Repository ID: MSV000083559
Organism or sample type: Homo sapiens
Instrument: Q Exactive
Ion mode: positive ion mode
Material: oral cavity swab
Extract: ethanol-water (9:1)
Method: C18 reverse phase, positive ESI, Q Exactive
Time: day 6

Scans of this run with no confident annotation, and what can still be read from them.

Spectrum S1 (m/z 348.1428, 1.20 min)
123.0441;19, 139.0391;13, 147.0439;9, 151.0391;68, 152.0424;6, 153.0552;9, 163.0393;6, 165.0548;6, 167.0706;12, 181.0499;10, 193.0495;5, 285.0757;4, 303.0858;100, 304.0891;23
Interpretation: Tentative composition C18H22NO6+. A better scan would help confirm this. Estimated probability 0.89.
Annotated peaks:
- m/z 303.0858 C16H15O6+ (C2H7N lost)
- m/z 285.0757 C16H13O5+ (C2H9NO lost)
- m/z 193.0495 C10H9O4+
- m/z 181.0499 C9H9O4+
- m/z 167.0706 C9H11O3+
- m/z 165.0548 C9H9O3+
- m/z 163.0393 C9H7O3+
- m/z 153.0552 C8H9O3+
- m/z 151.0391 C8H7O3+
- m/z 147.0439 C9H7O2+
- m/z 139.0391 C7H7O3+
- m/z 123.0441 C7H7O2+

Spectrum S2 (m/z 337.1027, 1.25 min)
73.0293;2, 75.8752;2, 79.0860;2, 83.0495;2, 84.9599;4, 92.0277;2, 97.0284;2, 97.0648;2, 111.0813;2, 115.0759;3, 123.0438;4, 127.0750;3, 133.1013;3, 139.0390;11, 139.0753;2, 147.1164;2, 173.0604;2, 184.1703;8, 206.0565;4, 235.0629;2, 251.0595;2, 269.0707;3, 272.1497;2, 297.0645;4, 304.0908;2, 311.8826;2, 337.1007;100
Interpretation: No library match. No formula scored well. By mass alone: 147.1164 C11H15+, 133.1013 C10H13+, 115.0759 C6H11O2+, 111.0813 C7H11O+, 83.0495 C5H7O+, 73.0293 C3H5O2+.

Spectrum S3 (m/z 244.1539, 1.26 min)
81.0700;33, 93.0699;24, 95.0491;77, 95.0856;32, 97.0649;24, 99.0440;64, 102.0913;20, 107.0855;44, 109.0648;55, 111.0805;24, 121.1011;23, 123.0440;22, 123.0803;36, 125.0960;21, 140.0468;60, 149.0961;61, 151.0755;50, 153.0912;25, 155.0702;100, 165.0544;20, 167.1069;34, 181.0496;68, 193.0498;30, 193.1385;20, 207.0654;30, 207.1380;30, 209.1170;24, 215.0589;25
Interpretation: Tentative composition C12H22NO4+. Estimated probability 0.81.
Annotated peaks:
- m/z 209.1170 C12H17O3+ (H2O + NH3 lost)
- m/z 167.1069 C10H15O2+ (C2H7NO2 lost)
- m/z 155.0702 C8H11O3+ (C4H11NO lost)
- m/z 153.0912 C9H13O2+ (C3H9NO2 lost)
- m/z 151.0755 C9H11O2+ (C3H11NO2 lost)
- m/z 149.0961 C10H13O+ (C2H9NO3 lost)
- m/z 140.0468 C7H8O3+•
- m/z 123.0440 C7H7O2+
- m/z 111.0805 C7H11O+
- m/z 109.0648 C7H9O+
- m/z 107.0855 C8H11+
- m/z 99.0440 C5H7O2+
- m/z 97.0649 C6H9O+
- m/z 95.0856 C7H11+
- m/z 95.0491 C6H7O+
- m/z 93.0699 C7H9+
- m/z 81.0700 C6H9+

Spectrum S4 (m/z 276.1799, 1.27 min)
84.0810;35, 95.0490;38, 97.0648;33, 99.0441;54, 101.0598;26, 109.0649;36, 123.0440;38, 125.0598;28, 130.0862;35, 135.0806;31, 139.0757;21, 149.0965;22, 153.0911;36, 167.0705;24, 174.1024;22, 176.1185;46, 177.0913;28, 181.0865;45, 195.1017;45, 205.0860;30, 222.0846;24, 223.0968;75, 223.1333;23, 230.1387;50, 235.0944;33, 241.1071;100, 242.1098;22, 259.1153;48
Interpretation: Tentative composition C13H26NO5+. Another ion of the same compound would help confirm this. Estimated probability 0.75.
Annotated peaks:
- m/z 230.1387 C11H20NO4+ (C2H6O lost)
- m/z 223.1333 C13H19O3+ (2 H2O + NH3 lost)
- m/z 195.1017 C11H15O3+ (C2H11NO2 lost)
- m/z 181.0865 C10H13O3+ (C3H13NO2 lost)
- m/z 177.0913 C11H13O2+ (C2H13NO3 lost)
- m/z 176.1185 C12H16O+•
- m/z 149.0965 C10H13O+
- m/z 139.0757 C8H11O2+
- m/z 130.0862 C6H12NO2+
- m/z 125.0598 C7H9O2+
- m/z 123.0440 C7H7O2+
- m/z 109.0649 C7H9O+
- m/z 101.0598 C5H9O2+
- m/z 99.0441 C5H7O2+
- m/z 97.0648 C6H9O+
- m/z 95.0490 C6H7O+
- m/z 84.0810 C5H10N+

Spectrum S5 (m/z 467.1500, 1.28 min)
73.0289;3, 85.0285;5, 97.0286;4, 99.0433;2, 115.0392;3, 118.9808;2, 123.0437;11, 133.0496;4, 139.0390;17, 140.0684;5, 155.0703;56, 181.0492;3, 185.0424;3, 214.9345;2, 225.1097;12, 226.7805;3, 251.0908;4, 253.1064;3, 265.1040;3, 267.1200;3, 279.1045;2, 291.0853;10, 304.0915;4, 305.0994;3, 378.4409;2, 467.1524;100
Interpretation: Tentative composition C20H28NaO11+. A better scan would help confirm this. Estimated probability 0.66.
Annotated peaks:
- m/z 467.1524 C20H28NaO11+ (precursor)
- m/z 305.0994 C14H18NaO6+
- m/z 267.1200 C12H20NaO5+
- m/z 265.1040 C12H18NaO5+
- m/z 253.1064 C13H17O5+
- m/z 251.0908 C13H15O5+
- m/z 225.1097 C10H18NaO4+
- m/z 185.0424 C6H10NaO5+
- m/z 181.0492 C9H9O4+
- m/z 155.0703 C8H11O3+
- m/z 139.0390 C7H7O3+
- m/z 133.0496 C5H9O4+
- m/z 123.0437 C7H7O2+
- m/z 115.0392 C5H7O3+
- m/z 99.0433 C5H7O2+
- m/z 97.0286 C5H5O2+
- m/z 85.0285 C4H5O2+
- m/z 73.0289 C3H5O2+
Chance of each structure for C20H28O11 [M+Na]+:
- C=CC1C(OC2OC(CO)C(O)C(O)C2O)OC=C(C(=O)OC)C1C=CCC(=O)OC: 0.13
- not listed: 0.87

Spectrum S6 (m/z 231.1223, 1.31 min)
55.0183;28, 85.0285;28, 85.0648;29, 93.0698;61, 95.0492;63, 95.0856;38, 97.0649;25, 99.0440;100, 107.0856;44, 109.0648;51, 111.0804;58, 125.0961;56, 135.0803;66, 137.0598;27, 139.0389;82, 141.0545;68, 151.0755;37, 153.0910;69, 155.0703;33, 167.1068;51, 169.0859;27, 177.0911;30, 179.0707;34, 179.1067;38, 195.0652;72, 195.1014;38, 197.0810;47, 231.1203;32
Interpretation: C11H19O5+; most likely C11H18O5 as [M+H]+. No structure assigned. A better scan would help confirm this. Estimated probability 0.72.
Annotated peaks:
- m/z 231.1203 C11H19O5+ (precursor)
- m/z 197.0810 C10H13O4+ (CH6O lost)
- m/z 195.1014 C11H15O3+ (2 H2O lost)
- m/z 179.0707 C10H11O3+ (CH8O2 lost)
- m/z 177.0911 C11H13O2+ (3 H2O lost)
- m/z 169.0859 C9H13O3+ (C2H6O2 lost)
- m/z 167.1068 C10H15O2+ (CH2O2 + H2O lost)
- m/z 155.0703 C8H11O3+ (C3H8O2 lost)
- m/z 153.0910 C9H13O2+ (C2H6O3 lost)
- m/z 151.0755 C9H11O2+ (C2H8O3 lost)
- m/z 141.0545 C7H9O3+ (C4H10O2 lost)
- m/z 137.0598 C8H9O2+ (C3H10O3 lost)
- m/z 111.0804 C7H11O+
- m/z 109.0648 C7H9O+
- m/z 107.0856 C8H11+
- m/z 99.0440 C5H7O2+
- m/z 97.0649 C6H9O+
- m/z 95.0856 C7H11+
- m/z 95.0492 C6H7O+
- m/z 93.0698 C7H9+
- m/z 85.0648 C5H9O+
- m/z 85.0285 C4H5O2+
- m/z 55.0183 C3H3O+

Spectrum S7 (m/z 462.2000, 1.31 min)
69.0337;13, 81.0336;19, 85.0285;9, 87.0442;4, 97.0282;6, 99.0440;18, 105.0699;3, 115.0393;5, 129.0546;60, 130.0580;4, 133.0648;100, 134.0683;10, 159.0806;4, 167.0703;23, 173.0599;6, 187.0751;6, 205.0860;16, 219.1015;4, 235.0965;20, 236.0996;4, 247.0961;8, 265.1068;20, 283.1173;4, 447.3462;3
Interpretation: C20H32NO11+; most likely C20H28O11 as [M+NH4]+. No structure assigned. Estimated probability 0.81.
Annotated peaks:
- m/z 265.1068 C14H17O5+
- m/z 247.0961 C14H15O4+
- m/z 235.0965 C13H15O4+
- m/z 219.1015 C13H15O3+
- m/z 205.0860 C12H13O3+
- m/z 187.0751 C12H11O2+
- m/z 173.0599 C11H9O2+
- m/z 167.0703 C9H11O3+
- m/z 159.0806 C11H11O+
- m/z 133.0648 C9H9O+
- m/z 129.0546 C6H9O3+
- m/z 115.0393 C5H7O3+
- m/z 99.0440 C5H7O2+
- m/z 97.0282 C5H5O2+
- m/z 85.0285 C4H5O2+
- m/z 81.0336 C5H5O+
- m/z 69.0337 C4H5O+

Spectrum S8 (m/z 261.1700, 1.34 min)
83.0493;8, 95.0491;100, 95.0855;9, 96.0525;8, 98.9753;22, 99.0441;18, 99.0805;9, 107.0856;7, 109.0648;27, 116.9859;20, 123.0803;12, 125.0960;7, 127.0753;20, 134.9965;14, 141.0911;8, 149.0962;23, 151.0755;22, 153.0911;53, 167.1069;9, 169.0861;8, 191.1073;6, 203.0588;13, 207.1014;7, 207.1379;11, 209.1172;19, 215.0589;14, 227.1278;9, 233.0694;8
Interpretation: Tentative composition C13H25O5+. Estimated probability 0.61.
Annotated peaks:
- m/z 227.1278 C12H19O4+ (CH6O lost)
- m/z 209.1172 C12H17O3+ (CH8O2 lost)
- m/z 207.1379 C13H19O2+ (3 H2O lost)
- m/z 191.1073 C12H15O2+ (CH10O3 lost)
- m/z 167.1069 C10H15O2+ (C3H10O3 lost)
- m/z 149.0962 C10H13O+
- m/z 141.0911 C8H13O2+
- m/z 127.0753 C7H11O2+
- m/z 109.0648 C7H9O+
- m/z 107.0856 C8H11+
- m/z 99.0805 C6H11O+
- m/z 99.0441 C5H7O2+
- m/z 95.0855 C7H11+
- m/z 95.0491 C6H7O+
- m/z 83.0493 C5H7O+

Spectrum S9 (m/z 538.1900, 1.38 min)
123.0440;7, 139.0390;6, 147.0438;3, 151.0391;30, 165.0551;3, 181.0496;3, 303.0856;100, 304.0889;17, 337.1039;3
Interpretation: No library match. Tentative formulas, best first: C23H33NNaO12+ (score 0.15, explains 96%).

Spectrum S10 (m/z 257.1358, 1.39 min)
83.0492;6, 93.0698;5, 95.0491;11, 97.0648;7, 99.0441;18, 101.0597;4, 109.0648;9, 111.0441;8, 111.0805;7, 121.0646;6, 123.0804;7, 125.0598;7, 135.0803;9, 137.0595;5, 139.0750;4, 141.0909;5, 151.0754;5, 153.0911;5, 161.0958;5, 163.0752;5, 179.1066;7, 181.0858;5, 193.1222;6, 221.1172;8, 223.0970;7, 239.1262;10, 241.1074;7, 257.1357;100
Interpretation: Tentative composition C11H22NaO5+. A better scan would help confirm this. Estimated probability 0.67.
Annotated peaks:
- m/z 257.1357 C11H22NaO5+ (precursor)
- m/z 239.1262 C11H20NaO4+ (H2O lost)
- m/z 179.1066 C11H15O2+ (H7NaO3 lost)
- m/z 161.0958 C11H13O+ (H9NaO4 lost)
- m/z 153.0911 C9H13O2+
- m/z 151.0754 C9H11O2+
- m/z 141.0909 C8H13O2+
- m/z 139.0750 C8H11O2+
- m/z 137.0595 C8H9O2+
- m/z 125.0598 C7H9O2+
- m/z 121.0646 C8H9O+
- m/z 111.0805 C7H11O+
- m/z 111.0441 C6H7O2+
- m/z 109.0648 C7H9O+
- m/z 101.0597 C5H9O2+
- m/z 99.0441 C5H7O2+
- m/z 97.0648 C6H9O+
- m/z 95.0491 C6H7O+
- m/z 93.0698 C7H9+
- m/z 83.0492 C5H7O+

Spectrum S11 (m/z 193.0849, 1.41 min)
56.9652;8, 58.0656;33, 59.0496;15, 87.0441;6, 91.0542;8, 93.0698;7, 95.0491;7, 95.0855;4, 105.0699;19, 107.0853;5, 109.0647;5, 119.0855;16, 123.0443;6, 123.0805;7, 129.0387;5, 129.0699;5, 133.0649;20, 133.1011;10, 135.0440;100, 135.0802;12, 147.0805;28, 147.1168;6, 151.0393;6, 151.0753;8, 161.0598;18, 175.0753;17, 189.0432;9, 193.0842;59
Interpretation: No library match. No formula scored well. Neutral losses: H2O to 175.0753, CH4O to 161.0598, CH2O2 to 147.0805, C2H4O2 to 133.0649. By mass alone: 133.1011 C10H13+, 119.0855 C9H11+, 105.0699 C8H9+, 93.0698 C7H9+, 91.0542 C7H7+, 87.0441 C4H7O2+, 59.0496 C3H7O+, 58.0656 C3H8N+.

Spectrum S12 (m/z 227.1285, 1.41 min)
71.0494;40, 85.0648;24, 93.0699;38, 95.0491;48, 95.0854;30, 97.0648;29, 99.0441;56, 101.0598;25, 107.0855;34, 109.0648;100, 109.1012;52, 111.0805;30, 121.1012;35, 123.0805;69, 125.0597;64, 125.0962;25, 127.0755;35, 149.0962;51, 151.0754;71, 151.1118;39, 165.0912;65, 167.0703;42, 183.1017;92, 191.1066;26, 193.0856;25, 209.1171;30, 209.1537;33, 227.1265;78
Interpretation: The ion is C12H19O4+. A better scan would help confirm this. Estimated probability 0.95.
Annotated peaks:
- m/z 227.1265 C12H19O4+ (precursor)
- m/z 209.1171 C12H17O3+ (H2O lost)
- m/z 193.0856 C11H13O3+ (CH6O lost)
- m/z 191.1066 C12H15O2+ (2 H2O lost)
- m/z 183.1017 C10H15O3+ (C2H4O lost)
- m/z 167.0703 C9H11O3+ (C3H8O lost)
- m/z 165.0912 C10H13O2+ (C2H6O2 lost)
- m/z 151.1118 C10H15O+ (C2H4O3 lost)
- m/z 151.0754 C9H11O2+ (C3H8O2 lost)
- m/z 149.0962 C10H13O+ (C2H6O3 lost)
- m/z 127.0755 C7H11O2+
- m/z 125.0597 C7H9O2+
- m/z 111.0805 C7H11O+
- m/z 109.1012 C8H13+
- m/z 109.0648 C7H9O+
- m/z 107.0855 C8H11+
- m/z 101.0598 C5H9O2+
- m/z 99.0441 C5H7O2+
- m/z 97.0648 C6H9O+
- m/z 95.0854 C7H11+
- m/z 95.0491 C6H7O+
- m/z 93.0699 C7H9+
- m/z 85.0648 C5H9O+
- m/z 71.0494 C4H7O+

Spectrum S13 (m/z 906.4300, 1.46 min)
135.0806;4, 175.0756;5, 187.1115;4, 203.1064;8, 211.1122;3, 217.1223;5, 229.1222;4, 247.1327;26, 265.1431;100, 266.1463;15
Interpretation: [2M+NH4]+ of C21H32O10; a weak lead is dihydrophaseic acid 4-O-glucoside, CC(C=CC1(O)C2(C)COC1(C)CC(OC1OC(CO)C(O)C(O)C1O)C2)=CC(=O)O or something close to it. Another ion of the same compound would help confirm this. Estimated probability 0.54.
Annotated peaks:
- m/z 265.1431 C15H21O4+
- m/z 247.1327 C15H19O3+
- m/z 217.1223 C14H17O2+
- m/z 203.1064 C13H15O2+
- m/z 187.1115 C13H15O+
- m/z 175.0756 C11H11O2+

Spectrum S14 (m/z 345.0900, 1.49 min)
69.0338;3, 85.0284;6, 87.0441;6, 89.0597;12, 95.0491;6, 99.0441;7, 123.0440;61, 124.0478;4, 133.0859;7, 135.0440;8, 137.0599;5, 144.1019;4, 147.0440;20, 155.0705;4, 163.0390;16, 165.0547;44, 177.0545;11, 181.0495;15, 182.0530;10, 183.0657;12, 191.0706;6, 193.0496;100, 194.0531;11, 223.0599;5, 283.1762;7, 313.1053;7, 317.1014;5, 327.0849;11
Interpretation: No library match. No formula scored well. By mass alone: 89.0597 C4H9O2+, 87.0441 C4H7O2+, 85.0284 C4H5O2+.

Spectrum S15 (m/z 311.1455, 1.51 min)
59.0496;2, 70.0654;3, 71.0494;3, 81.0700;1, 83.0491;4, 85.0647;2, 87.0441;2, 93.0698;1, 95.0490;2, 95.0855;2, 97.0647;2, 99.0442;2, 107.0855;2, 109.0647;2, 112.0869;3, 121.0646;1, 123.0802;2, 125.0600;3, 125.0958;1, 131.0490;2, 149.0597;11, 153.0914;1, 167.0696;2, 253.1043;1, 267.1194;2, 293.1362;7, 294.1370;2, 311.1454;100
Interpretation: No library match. Tentative formulas, best first: C11H23N2O8+ (score 0.26, explains 90%). Neutral losses: H2O to 293.1362. By mass alone: 125.0600 C7H9O2+, 107.0855 C8H11+, 95.0855 C7H11+, 93.0698 C7H9+, 87.0441 C4H7O2+, 81.0700 C6H9+, 70.0654 C4H8N+, 59.0496 C3H7O+.
